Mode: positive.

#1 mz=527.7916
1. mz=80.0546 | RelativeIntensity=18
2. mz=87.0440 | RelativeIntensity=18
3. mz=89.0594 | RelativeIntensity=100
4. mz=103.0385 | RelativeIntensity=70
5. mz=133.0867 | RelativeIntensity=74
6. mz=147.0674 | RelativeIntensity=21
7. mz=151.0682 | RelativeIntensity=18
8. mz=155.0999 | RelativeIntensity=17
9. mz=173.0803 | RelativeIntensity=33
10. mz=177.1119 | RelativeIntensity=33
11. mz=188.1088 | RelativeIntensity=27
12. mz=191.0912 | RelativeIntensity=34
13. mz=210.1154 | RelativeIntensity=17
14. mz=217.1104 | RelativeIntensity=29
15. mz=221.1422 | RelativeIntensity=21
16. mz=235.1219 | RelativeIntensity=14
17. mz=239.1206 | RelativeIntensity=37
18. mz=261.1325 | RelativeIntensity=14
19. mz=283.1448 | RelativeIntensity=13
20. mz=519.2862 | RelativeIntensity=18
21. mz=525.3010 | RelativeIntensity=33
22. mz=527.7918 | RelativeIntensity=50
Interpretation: By mass alone: 103.0385 C4H7O3+, 89.0594 C4H9O2+, 87.0440 C4H7O2+. No confident formula. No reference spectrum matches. Elutes at 211 s.

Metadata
Sample origin: Homo sapiens
Mass spectrometer: maXis
Study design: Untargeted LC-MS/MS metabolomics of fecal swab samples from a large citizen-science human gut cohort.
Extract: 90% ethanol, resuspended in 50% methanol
Clinical group: unhealthy (not otherwise specified)
Material: feces
Dataset: AmericanGut3K dataset
Accession: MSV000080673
